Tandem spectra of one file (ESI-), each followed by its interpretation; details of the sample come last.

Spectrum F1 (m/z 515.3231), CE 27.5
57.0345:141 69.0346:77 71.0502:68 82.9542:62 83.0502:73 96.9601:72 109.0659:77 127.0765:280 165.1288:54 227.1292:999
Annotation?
Tentative formulas, best first: C27H47O9- (score 0.86, explains 84%); C28H51O4S2- (score 0.09, explains 91%). Under C27H47O9-: fragments: 227.1292 C12H19O4-, 127.0765 C7H11O2-.

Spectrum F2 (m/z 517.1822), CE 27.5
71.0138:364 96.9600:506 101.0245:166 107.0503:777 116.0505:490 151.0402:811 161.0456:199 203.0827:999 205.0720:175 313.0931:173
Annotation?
Tentative formulas, best first: C25H29N2O10- (score 0.62, explains 93%). The first would be C25H30N2O10 as [M-H]-. Under C25H29N2O10-: fragments: 203.0827 C11H11N2O2-, 151.0402 C8H7O3-.

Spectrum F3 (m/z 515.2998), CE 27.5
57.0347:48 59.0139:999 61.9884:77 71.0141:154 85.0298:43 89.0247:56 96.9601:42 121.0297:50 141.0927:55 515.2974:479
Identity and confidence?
Small ions: 141.0927 C8H13O2-, 89.0247 C3H5O3-, 71.0141 C3H3O2-, 59.0139 C2H3O2-.

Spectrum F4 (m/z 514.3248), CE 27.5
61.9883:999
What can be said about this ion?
Tentative formulas, best first: C23H48NO11- (score 0.25, explains 85%); C24H52NO6S2- (score 0.09, explains 92%).

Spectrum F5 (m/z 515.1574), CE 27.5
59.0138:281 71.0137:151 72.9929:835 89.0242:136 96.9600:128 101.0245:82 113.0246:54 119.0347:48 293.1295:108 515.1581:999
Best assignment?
Small ions: 113.0246 C5H5O3-, 101.0245 C4H5O3-, 89.0242 C3H5O3-, 72.9929 C2HO3-, 71.0137 C3H3O2-, 59.0138 C2H3O2-. Tentative formulas, best first: C27H23N4O7- (score 0.23, explains 90%).

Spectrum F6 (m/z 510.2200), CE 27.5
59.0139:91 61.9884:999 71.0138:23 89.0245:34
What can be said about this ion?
Small ions: 59.0139 C2H3O2-. Tentative formulas, best first: C21H36NO13- (score 0.77, explains 92%); C22H40NO8S2- (score 0.13, explains 92%).

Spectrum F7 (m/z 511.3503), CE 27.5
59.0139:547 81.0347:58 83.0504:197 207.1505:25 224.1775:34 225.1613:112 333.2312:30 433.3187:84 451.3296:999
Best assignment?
Mass differences fit C2H4O2 to 451.3296. Tentative composition C26H47N4O6-. Likely class: Lactams.

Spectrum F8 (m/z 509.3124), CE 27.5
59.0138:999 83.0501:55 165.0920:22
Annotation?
Tentative formulas, best first: C28H45O8- (score 0.89, explains 93%). Under C28H45O8-: main product ions: 83.0501 C5H7O-, 59.0138 C2H3O2-.

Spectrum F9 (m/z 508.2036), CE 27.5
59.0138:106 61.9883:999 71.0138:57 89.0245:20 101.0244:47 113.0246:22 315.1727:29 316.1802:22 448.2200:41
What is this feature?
Small ions: 71.0138 C3H3O2-, 59.0138 C2H3O2-.

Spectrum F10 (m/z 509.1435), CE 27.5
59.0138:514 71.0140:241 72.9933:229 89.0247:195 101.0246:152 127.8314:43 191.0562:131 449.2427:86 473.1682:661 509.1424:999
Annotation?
Mass differences fit HCl to 473.1682. Assigned ions: 473.1682 C21H29O12-, 71.0140 C3H3O2-, 59.0138 C2H3O2-. Tentative composition C21H30ClO12-.

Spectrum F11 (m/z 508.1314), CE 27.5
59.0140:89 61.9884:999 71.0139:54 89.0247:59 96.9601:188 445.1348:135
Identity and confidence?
Small ions: 89.0247 C3H5O3-, 71.0139 C3H3O2-, 59.0140 C2H3O2-.

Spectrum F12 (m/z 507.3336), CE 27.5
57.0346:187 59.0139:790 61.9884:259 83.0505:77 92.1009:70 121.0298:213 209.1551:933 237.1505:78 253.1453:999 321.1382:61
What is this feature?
Tentative formulas, best first: C29H47O7- (score 0.54, explains 77%). Under C29H47O7-: main product ions: 253.1453 C14H21O4-, 209.1551 C13H21O2-.

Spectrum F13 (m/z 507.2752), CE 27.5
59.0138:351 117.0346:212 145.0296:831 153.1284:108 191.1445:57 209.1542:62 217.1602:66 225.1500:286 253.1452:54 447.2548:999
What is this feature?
Mass differences fit C2H4O2 to 447.2548. Assigned ions: 447.2548 C29H35O4-, 145.0296 C9H5O2-, 59.0138 C2H3O2-. Tentative composition C31H39O6-.

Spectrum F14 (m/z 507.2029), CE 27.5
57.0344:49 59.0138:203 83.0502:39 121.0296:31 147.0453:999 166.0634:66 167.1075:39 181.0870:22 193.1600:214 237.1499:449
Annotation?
Tentative formulas, best first: C29H31O8- (score 0.88, explains 95%). The first would be C29H32O8 as [M-H]-. Under C29H31O8-: fragments: 237.1499 C14H21O3-, 147.0453 C9H7O2-.

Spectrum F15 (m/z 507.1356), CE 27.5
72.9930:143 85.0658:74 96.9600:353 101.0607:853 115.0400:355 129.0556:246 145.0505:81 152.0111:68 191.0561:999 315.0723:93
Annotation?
Small ions: 129.0556 C6H9O3-, 115.0400 C5H7O3-, 101.0607 C5H9O2-, 85.0658 C5H9O-, 72.9930 C2HO3-.

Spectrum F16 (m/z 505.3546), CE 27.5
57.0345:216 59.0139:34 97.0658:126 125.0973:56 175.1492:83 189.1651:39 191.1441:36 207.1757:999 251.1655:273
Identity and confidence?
Tentative formulas, best first: C30H49O6- (score 0.59, explains 97%). The first would be C30H50O6 as [M-H]-. Under C30H49O6-: main product ions: 251.1655 C15H23O3-, 207.1757 C14H23O-, 97.0658 C6H9O-, 57.0345 C3H5O-.

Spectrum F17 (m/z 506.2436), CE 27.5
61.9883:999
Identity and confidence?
Not annotated.

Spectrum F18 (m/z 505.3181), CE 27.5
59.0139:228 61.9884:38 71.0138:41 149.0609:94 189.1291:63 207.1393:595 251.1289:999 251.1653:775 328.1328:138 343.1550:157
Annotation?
Main product ions: 251.1653 C15H23O3-, 251.1289 C14H19O4-, 207.1393 C13H19O2-, 189.1291 C13H17O-, 149.0609 C9H9O2-, 59.0139 C2H3O2-. Tentative composition C29H45O7-.

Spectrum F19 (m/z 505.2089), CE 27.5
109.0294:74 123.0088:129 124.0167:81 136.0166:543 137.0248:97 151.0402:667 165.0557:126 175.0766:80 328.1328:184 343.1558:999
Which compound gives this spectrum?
Mass differences fit C6H10O5 to 343.1558. Fragment formulas: 343.1558 C20H23O5-, 151.0402 C8H7O3-. [M-H]- of C26H34O10; a weak lead is COc1cc(C2OC(c3ccc(OC4OC(CO)C(O)C(O)C4O)c(OC)c3)C(C)C2C)ccc1O or something close to it.
Candidates for C26H34O10 [M-H]-, with the chance of each: 0.13 COc1cc(C2OC(c3ccc(OC4OC(CO)C(O)C(O)C4O)c(OC)c3)C(C)C2C)ccc1O; 0.87 not listed

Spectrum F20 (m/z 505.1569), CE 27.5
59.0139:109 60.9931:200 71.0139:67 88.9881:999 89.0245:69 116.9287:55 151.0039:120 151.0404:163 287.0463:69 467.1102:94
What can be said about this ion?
Small ions: 89.0245 C3H5O3-, 71.0139 C3H3O2-, 59.0139 C2H3O2-.

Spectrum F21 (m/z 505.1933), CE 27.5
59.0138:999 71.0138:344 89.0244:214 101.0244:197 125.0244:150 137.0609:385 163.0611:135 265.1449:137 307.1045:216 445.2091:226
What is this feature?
Fragment formulas: 307.1045 C12H19O9-, 137.0609 C8H9O2-, 71.0138 C3H3O2-, 59.0138 C2H3O2-. Ion C22H33O13-, likely [M+CH3COO]- of C20H30O11; structure open.

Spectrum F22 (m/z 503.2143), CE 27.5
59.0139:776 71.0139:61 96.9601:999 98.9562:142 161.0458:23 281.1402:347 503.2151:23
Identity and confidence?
Small ions: 71.0139 C3H3O2-, 59.0139 C2H3O2-.

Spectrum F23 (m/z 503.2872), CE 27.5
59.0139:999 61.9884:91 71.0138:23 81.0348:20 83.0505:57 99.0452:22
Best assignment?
Small ions: 83.0505 C5H7O-, 59.0139 C2H3O2-. Tentative formulas, best first: C26H39N4O6- (score 0.38, explains 91%).

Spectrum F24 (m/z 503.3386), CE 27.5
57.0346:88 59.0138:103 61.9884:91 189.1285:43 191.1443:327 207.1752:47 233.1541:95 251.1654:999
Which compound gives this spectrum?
The ion at 251.1654 would be the monomer if this is a proton-bound dimer. Small ions: 59.0138 C2H3O2-, 57.0346 C3H5O-.

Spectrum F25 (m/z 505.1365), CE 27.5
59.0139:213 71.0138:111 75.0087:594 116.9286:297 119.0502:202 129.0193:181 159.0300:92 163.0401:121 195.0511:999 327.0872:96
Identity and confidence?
Small ions: 159.0300 C6H7O5-, 75.0087 C2H3O3-, 71.0138 C3H3O2-, 59.0139 C2H3O2-. Tentative formulas, best first: C24H25O12- (score 0.39, explains 90%).

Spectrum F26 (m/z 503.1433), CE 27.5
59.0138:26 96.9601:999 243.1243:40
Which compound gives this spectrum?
Tentative formulas, best first: C23H27N4O5S2- (score 0.13, explains 94%).

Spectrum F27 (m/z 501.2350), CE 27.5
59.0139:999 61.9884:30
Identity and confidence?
Tentative composition C24H37O11-.

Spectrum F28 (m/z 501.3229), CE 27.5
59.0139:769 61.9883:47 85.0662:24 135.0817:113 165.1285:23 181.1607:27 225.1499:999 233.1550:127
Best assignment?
Main product ions: 233.1550 C15H21O2-, 225.1499 C13H21O3-, 59.0139 C2H3O2-. Tentative composition C30H45O6-.

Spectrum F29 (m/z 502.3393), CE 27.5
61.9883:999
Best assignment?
Tentative formulas, best first: C26H48NO8- (score 0.32, explains 56%).

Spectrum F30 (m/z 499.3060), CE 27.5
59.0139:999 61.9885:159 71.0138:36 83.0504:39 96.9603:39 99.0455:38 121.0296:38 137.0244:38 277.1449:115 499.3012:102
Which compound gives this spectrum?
Main product ions: 277.1449 C16H21O4-, 59.0139 C2H3O2-. Tentative composition C30H43O6-.

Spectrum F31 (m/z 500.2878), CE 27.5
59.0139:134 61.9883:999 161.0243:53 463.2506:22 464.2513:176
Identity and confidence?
Small ions: 59.0139 C2H3O2-. Tentative formulas, best first: C25H42NO9- (score 0.14, explains 67%).

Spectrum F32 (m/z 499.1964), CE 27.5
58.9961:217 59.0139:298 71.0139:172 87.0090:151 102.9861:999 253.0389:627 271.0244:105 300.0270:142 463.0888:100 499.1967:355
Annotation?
Small ions: 87.0090 C3H3O3-, 71.0139 C3H3O2-, 59.0139 C2H3O2-. Tentative formulas, best first: C19H35N2O11S- (score 0.12, explains 87%).

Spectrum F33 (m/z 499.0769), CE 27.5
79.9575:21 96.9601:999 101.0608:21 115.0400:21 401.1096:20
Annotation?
Likely inorganic or metal-containing ion.

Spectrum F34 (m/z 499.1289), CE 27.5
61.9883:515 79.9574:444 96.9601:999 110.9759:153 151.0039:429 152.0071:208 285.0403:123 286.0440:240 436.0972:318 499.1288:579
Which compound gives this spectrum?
Tentative formulas, best first: C23H23N4O7S- (score 0.29, explains 94%).

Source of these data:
Source given for the study: Illicium henryi
Mass spectrometer: Q Exactive
Project: Reference metabolome of Illicium henryi, several tissues, redundant spectra removed
